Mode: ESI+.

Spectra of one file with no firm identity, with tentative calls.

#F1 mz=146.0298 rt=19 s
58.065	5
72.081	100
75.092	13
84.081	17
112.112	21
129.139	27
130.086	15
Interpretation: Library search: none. Formula: undetermined.

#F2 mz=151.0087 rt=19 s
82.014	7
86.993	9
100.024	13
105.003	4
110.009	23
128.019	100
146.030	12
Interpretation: Probably not a sample metabolite as such: magnesium adduct ion, MgC3H6NO3Na+. Estimated probability 0.81.

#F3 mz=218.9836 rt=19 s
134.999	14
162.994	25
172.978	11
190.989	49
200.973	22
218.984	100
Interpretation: Best ion formula, uncertain: C7H4N2NaO3S+. The call may need more than this one scan. Estimated probability 0.69.
Peaks:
- m/z 134.999 C4H4N2NaS+ loss of C3O3
- m/z 162.994 C5H4N2NaOS+ loss of C2O2
- m/z 190.989 C6H4N2NaO2S+ loss of CO
- m/z 218.984 C7H4N2NaO3S+ precursor

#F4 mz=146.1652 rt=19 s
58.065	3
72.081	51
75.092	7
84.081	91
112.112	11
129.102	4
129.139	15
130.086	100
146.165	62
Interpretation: [M+H]+ of C7H19N3: spermidine, NCCCCNCCCN. Much of the strong signal is not assigned to this ion.

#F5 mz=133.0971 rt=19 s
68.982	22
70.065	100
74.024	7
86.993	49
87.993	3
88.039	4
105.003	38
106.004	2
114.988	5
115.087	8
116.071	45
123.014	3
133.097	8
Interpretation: [M+H]+ of C5H12N2O2, probably Ornithine, NCCCC(N)C(=O)O. Class: Carboxylic acids and derivatives. Estimated probability 0.84.
Peaks:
- m/z 70.065 C4H8N+ loss of CH5NO2
- m/z 74.024 C2H4NO2+ loss of C3H9N
- m/z 88.039 C3H6NO2+ loss of C2H7N
- m/z 115.087 C5H11N2O+ loss of H2O
- m/z 116.071 C5H10NO2+ loss of NH3
- m/z 133.097 C5H13N2O2+ precursor
Chance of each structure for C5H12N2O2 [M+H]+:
- Ornithine, NCCCC(N)C(=O)O (0.84)
- something else (0.16)

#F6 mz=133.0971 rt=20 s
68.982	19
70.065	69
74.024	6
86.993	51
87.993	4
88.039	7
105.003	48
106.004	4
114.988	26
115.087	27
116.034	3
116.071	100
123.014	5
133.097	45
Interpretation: [M+H]+ of C5H12N2O2, probably Ornithine, NCCCC(N)C(=O)O. Class: Carboxylic acids and derivatives. Estimated probability 0.83.
Peaks:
- m/z 70.065 C4H8N+ loss of CH5NO2
- m/z 74.024 C2H4NO2+ loss of C3H9N
- m/z 88.039 C3H6NO2+ loss of C2H7N
- m/z 115.087 C5H11N2O+ loss of H2O
- m/z 116.071 C5H10NO2+ loss of NH3
- m/z 133.097 C5H13N2O2+ precursor
Chance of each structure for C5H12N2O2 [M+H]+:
- Ornithine, NCCCC(N)C(=O)O (0.83)
- something else (0.17)

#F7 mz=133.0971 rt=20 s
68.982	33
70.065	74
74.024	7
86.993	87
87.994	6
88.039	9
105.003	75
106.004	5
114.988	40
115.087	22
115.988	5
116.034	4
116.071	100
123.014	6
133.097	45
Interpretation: [M+H]+ of C5H12N2O2, probably Ornithine, NCCCC(N)C(=O)O.

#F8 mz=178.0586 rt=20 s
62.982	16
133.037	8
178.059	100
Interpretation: The ion is C6H9N3NaO2+. A better scan would help confirm this.
